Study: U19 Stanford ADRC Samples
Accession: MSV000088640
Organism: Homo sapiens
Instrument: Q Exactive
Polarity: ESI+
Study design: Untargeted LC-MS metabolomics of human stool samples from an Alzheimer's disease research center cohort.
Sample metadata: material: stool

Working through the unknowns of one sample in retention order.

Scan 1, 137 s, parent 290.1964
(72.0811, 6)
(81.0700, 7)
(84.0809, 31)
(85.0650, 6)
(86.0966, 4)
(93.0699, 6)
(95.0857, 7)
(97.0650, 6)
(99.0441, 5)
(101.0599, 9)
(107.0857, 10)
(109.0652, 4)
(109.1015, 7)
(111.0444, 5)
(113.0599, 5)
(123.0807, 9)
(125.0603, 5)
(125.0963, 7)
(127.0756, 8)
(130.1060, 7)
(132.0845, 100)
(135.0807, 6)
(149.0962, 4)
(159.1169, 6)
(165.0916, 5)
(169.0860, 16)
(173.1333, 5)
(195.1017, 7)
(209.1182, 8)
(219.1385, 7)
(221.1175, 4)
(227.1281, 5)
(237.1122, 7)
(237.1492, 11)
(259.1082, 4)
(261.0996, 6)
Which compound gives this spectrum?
Tentative composition C14H28NO5+. Much of the strong signal is not assigned to this ion.

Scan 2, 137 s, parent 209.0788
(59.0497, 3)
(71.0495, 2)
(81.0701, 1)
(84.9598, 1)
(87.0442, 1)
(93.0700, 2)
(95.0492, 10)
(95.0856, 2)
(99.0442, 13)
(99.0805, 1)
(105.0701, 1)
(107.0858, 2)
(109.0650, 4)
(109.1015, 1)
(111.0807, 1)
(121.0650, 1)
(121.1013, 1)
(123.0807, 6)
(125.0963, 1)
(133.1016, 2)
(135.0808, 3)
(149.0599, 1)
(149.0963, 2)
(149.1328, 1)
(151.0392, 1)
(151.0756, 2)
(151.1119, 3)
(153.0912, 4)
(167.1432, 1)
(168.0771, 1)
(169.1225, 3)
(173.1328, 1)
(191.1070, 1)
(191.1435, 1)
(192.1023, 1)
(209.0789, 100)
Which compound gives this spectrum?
Likely formula C9H14O4 ([M+Na]+, ion C9H14NaO4+). Another ion of the same compound would help confirm this.
Peak assignments: 59.0497 C3H7O+ | 71.0495 C4H7O+ | 81.0701 C6H9+ | 87.0442 C4H7O2+ | 93.0700 C7H9+ | 95.0492 C6H7O+ | 95.0856 C7H11+ | 99.0442 C5H7O2+ | 99.0805 C6H11O+ | 105.0701 C8H9+ | 107.0858 C8H11+ | 109.0650 C7H9O+ | 111.0807 C7H11O+ (C2H3NaO3 lost) | 121.0650 C8H9O+ (CH5NaO3 lost) | 123.0807 C8H11O+ (CH3NaO3 lost) | 125.0963 C8H13O+ (CHNaO3 lost) | 135.0808 C9H11O+ (H3NaO3 lost) | 149.0599 C9H9O2+ (H5NaO2 lost) | 151.0756 C9H11O2+ (H3NaO2 lost) | 209.0789 precursor

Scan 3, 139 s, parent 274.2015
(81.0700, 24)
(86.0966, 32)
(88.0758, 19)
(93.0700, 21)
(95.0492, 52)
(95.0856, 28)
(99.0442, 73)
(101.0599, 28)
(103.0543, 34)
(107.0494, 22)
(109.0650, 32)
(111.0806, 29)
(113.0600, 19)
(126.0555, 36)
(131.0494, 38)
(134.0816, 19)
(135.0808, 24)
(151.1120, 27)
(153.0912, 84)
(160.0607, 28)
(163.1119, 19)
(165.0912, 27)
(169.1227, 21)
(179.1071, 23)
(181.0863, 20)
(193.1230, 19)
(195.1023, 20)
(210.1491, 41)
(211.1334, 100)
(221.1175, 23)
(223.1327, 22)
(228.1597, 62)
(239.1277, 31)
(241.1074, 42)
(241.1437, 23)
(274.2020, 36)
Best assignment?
Tentative composition C14H28NO4+.
Peak assignments: 81.0700 C6H9+ | 86.0966 C5H12N+ | 88.0758 C4H10NO+ | 93.0700 C7H9+ | 95.0492 C6H7O+ | 95.0856 C7H11+ | 99.0442 C5H7O2+ | 101.0599 C5H9O2+ | 103.0543 C8H7+ | 107.0494 C7H7O+ | 109.0650 C7H9O+ | 111.0806 C7H11O+ | 113.0600 C6H9O2+ | 126.0555 C6H8NO2+ | 131.0494 C9H7O+ | 134.0816 C5H12NO3+ | 135.0808 C9H11O+ | 160.0607 C6H10NO4+ | 163.1119 C11H15O+ | 169.1227 C10H17O2+ | 179.1071 C11H15O2+ (C3H13NO2 lost) | 193.1230 C12H17O2+ (C2H11NO2 lost) | 210.1491 C12H20NO2+ (C2H8O2 lost) | 211.1334 C12H19O3+ (C2H9NO lost) | 228.1597 C12H22NO3+ (C2H6O lost) | 274.2020 precursor

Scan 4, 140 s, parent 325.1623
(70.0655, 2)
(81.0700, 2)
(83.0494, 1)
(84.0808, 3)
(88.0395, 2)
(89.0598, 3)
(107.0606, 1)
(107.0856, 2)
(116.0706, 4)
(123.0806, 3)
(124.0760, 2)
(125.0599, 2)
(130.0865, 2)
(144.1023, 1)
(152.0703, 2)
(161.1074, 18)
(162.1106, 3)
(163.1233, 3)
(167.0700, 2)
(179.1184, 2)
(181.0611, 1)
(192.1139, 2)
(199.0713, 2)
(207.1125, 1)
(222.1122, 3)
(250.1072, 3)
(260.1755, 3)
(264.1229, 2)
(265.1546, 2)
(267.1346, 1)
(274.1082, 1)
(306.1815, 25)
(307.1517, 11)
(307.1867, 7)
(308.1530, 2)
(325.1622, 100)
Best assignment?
Precursor loses H2O to 307.1517. Fragments with one fitting formula: 163.1233 C10H15N2+, 161.1074 C10H13N2+, 144.1023 C7H14NO2+, 130.0865 C6H12NO2+, 125.0599 C7H9O2+, 124.0760 C7H10NO+, 123.0806 C8H11O+, 116.0706 C5H10NO2+, 107.0856 C8H11+, 107.0606 C6H7N2+, 89.0598 C4H9O2+, 88.0395 C3H6NO2+, 84.0808 C5H10N+, 83.0494 C5H7O+, 81.0700 C6H9+, 70.0655 C4H8N+.

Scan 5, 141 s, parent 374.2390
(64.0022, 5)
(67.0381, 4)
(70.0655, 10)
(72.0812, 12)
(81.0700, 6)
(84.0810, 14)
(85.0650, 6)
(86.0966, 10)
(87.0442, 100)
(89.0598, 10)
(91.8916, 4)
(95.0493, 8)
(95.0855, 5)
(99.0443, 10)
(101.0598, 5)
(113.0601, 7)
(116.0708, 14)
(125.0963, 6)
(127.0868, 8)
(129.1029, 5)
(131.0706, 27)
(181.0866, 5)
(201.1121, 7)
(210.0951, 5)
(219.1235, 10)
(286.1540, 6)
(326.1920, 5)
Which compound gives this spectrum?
Fragments with one fitting formula: 131.0706 C6H11O3+, 127.0868 C6H11N2O+, 125.0963 C8H13O+, 116.0708 C5H10NO2+, 113.0601 C6H9O2+, 101.0598 C5H9O2+, 99.0443 C5H7O2+, 95.0855 C7H11+, 95.0493 C6H7O+, 89.0598 C4H9O2+, 87.0442 C4H7O2+, 86.0966 C5H12N+, 85.0650 C5H9O+, 84.0810 C5H10N+, 81.0700 C6H9+, 72.0812 C4H10N+, 70.0655 C4H8N+.

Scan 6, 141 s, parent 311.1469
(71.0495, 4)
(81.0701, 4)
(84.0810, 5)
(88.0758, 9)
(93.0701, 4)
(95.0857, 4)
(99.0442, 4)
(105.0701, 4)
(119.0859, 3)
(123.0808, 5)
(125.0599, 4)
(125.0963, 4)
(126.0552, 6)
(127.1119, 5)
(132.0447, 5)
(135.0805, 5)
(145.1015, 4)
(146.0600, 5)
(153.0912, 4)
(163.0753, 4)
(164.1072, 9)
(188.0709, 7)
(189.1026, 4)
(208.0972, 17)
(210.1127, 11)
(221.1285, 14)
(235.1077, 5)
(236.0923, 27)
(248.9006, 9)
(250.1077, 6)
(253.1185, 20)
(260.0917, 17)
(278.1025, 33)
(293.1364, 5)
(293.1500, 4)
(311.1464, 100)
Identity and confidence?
Precursor loses H2O to 293.1364. Fragments with one fitting formula: 164.1072 C10H14NO+, 145.1015 C11H13+, 135.0805 C9H11O+, 127.1119 C8H15O+, 126.0552 C6H8NO2+, 125.0963 C8H13O+, 125.0599 C7H9O2+, 123.0808 C8H11O+, 119.0859 C9H11+, 105.0701 C8H9+, 99.0442 C5H7O2+, 95.0857 C7H11+, 93.0701 C7H9+, 88.0758 C4H10NO+, 84.0810 C5H10N+, 81.0701 C6H9+, 71.0495 C4H7O+.

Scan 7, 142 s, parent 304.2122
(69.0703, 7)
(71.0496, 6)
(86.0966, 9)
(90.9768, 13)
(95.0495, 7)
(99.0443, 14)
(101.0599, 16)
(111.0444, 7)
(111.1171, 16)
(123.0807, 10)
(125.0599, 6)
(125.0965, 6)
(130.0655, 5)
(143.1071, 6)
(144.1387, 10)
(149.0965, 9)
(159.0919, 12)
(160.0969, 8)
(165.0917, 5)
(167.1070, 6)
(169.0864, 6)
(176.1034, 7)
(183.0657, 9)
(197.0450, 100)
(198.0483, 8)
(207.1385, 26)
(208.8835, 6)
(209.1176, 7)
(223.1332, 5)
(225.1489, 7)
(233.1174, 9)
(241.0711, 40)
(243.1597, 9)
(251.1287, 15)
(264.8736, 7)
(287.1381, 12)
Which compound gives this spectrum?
Tentative composition C15H30NO5+. A better scan would help confirm this. Much of the strong signal is not assigned to this ion.

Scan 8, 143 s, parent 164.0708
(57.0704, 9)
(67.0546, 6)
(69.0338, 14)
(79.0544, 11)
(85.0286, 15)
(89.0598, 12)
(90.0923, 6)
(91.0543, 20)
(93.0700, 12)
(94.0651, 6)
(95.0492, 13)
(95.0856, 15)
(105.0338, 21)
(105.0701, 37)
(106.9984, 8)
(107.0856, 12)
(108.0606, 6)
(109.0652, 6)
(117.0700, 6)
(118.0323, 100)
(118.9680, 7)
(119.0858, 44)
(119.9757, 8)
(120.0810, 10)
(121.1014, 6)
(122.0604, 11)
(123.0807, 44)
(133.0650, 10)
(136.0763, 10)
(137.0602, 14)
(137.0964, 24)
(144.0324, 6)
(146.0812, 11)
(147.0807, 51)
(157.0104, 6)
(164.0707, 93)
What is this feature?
Tentative composition C9H10NO2+. May be an in-source fragment.

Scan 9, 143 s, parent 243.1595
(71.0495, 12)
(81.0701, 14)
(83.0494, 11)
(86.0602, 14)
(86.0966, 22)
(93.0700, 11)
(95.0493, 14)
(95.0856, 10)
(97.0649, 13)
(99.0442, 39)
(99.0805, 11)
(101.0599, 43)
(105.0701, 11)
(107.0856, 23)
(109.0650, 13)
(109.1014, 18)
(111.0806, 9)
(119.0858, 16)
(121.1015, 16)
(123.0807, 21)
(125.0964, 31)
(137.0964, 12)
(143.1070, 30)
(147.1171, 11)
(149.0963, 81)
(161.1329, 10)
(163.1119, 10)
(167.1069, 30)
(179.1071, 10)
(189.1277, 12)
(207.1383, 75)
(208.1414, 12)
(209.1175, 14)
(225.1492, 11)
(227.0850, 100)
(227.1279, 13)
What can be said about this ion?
Precursor loses H2O to 225.1492, 2 H2O to 207.1383, 3 H2O to 189.1277. Fragments with one fitting formula: 143.1070 C8H15O2+, 137.0964 C9H13O+, 125.0964 C8H13O+, 123.0807 C8H11O+, 121.1015 C9H13+, 111.0806 C7H11O+, 109.1014 C8H13+, 109.0650 C7H9O+, 107.0856 C8H11+, 101.0599 C5H9O2+, 99.0805 C6H11O+, 99.0442 C5H7O2+, 97.0649 C6H9O+, 95.0856 C7H11+, 95.0493 C6H7O+, 93.0700 C7H9+, 86.0966 C5H12N+, 83.0494 C5H7O+, 81.0701 C6H9+, 71.0495 C4H7O+. Possible markers: 86.0966 (leucine or isoleucine immonium).

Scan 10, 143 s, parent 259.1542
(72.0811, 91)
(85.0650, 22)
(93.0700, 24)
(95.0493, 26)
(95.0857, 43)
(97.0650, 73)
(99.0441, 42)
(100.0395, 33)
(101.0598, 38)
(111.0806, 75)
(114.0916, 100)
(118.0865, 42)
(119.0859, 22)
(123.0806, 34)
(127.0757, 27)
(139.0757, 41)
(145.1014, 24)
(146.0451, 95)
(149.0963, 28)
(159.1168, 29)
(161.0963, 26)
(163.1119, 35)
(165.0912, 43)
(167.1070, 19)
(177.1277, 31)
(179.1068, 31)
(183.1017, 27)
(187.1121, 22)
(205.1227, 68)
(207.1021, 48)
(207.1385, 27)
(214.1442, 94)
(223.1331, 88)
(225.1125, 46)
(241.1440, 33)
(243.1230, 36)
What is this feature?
The ion is C13H23O5+. A better scan would help confirm this.
Peak assignments: 85.0650 C5H9O+ | 93.0700 C7H9+ | 95.0493 C6H7O+ | 95.0857 C7H11+ | 97.0650 C6H9O+ | 99.0441 C5H7O2+ | 101.0598 C5H9O2+ | 111.0806 C7H11O+ | 119.0859 C9H11+ | 123.0806 C8H11O+ | 127.0757 C7H11O2+ | 139.0757 C8H11O2+ | 145.1014 C11H13+ | 149.0963 C10H13O+ | 159.1168 C12H15+ | 161.0963 C11H13O+ (C2H10O4 lost) | 163.1119 C11H15O+ (C2H8O4 lost) | 165.0912 C10H13O2+ (C3H10O3 lost) | 167.1070 C10H15O2+ (C3H8O3 lost) | 177.1277 C12H17O+ (CH6O4 lost) | 179.1068 C11H15O2+ (C2H8O3 lost) | 183.1017 C10H15O3+ (C3H8O2 lost) | 187.1121 C13H15O+ (H8O4 lost) | 205.1227 C13H17O2+ (3 H2O lost) | 207.1021 C12H15O3+ (CH8O2 lost) | 223.1331 C13H19O3+ (2 H2O lost) | 225.1125 C12H17O4+ (CH6O lost) | 241.1440 C13H21O4+ (H2O lost) | 243.1230 C12H19O5+ (CH4 lost)

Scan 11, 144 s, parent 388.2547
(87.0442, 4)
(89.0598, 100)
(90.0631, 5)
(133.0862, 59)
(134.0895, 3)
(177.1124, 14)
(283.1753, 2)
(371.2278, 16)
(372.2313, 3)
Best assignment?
Likely Octaethylene glycol, OCCOCCOCCOCCOCCOCCOCCOCCO (C16H34O9, [M+NH4]+). Class: Organooxygen compounds.
Candidates for C16H34O9 [M+NH4]+, with the chance of each: Octaethylene glycol, OCCOCCOCCOCCOCCOCCOCCOCCO (0.90) | something else (0.10)
Peak assignments: 87.0442 C4H7O2+ | 89.0598 C4H9O2+ (*CCOCCO) | 133.0862 C6H13O3+ (*CCOCCOCCO) | 177.1124 C8H17O4+ (*CCOCCOCCOCCO) | 371.2278 C16H35O9+ (NH3 lost)

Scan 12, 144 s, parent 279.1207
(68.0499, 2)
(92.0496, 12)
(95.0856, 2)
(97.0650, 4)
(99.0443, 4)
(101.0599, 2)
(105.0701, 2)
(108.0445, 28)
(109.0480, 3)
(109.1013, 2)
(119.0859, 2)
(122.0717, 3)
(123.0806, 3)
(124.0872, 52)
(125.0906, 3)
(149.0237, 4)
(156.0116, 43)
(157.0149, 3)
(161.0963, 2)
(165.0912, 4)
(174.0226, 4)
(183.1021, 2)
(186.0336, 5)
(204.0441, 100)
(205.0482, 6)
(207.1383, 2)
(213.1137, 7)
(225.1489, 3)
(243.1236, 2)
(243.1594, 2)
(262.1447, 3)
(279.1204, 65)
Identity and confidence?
Tentative composition C13H20NaO5+. Another ion of the same compound would help confirm this.

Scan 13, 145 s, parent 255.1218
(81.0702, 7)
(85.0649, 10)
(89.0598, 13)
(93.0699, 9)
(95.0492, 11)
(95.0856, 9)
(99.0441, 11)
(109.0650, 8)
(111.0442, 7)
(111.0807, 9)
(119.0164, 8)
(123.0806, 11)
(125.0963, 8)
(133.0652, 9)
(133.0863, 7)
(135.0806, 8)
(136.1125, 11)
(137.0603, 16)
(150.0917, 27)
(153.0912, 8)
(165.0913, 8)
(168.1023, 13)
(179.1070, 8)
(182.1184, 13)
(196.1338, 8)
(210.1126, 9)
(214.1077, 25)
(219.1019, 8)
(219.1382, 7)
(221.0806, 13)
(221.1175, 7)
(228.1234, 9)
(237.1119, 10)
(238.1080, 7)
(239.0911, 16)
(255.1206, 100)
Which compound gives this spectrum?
Precursor loses H2O to 237.1119, 2 H2O to 219.1019, C5H8O4 to 123.0806, C6H10O5 to 93.0699. Fragments with one fitting formula: 150.0917 C9H12NO+, 137.0603 C8H9O2+, 136.1125 C9H14N+, 135.0806 C9H11O+, 133.0863 C6H13O3+, 125.0963 C8H13O+, 123.0806 C8H11O+, 111.0807 C7H11O+, 111.0442 C6H7O2+, 109.0650 C7H9O+, 99.0441 C5H7O2+, 95.0856 C7H11+, 95.0492 C6H7O+, 93.0699 C7H9+, 89.0598 C4H9O2+, 85.0649 C5H9O+, 81.0702 C6H9+. Possible markers: 133.0863 (polyethylene glycol unit), 89.0598 (polyethylene glycol unit).

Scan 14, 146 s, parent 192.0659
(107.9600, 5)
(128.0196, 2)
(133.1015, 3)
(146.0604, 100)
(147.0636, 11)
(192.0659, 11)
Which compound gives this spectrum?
Tentatively 5-hydroxyindole-3-acetic acid, O=C(O)Cc1c[nH]c2ccc(O)cc12 (C10H9NO3, [M+H]+). Class: Indoles and derivatives.
Candidates for C10H9NO3 [M+H]+, with the chance of each: 5-hydroxyindole-3-acetic acid, O=C(O)Cc1c[nH]c2ccc(O)cc12 (0.56) | (2-oxo-2,3-dihydro-1H-indol-3-yl)acetic acid, O=C(O)CC1C(O)=Nc2ccccc21 (0.07) | something else (0.37)
Peak assignments: 146.0604 C9H8NO+ (CH2O2 lost) | 192.0659 precursor

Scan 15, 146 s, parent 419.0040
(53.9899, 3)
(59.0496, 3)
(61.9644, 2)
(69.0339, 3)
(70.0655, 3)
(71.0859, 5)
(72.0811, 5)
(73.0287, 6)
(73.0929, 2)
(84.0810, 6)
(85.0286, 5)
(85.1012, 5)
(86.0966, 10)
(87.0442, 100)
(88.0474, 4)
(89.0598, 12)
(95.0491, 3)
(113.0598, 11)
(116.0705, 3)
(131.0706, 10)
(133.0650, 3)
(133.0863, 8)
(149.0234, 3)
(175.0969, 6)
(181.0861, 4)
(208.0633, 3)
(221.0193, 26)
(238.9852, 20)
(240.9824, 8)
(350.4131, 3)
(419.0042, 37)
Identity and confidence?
Fragments with one fitting formula: 133.0863 C6H13O3+, 131.0706 C6H11O3+, 113.0598 C6H9O2+, 89.0598 C4H9O2+, 87.0442 C4H7O2+, 86.0966 C5H12N+, 85.0286 C4H5O2+, 84.0810 C5H10N+, 73.0287 C3H5O2+, 71.0859 C5H11+.
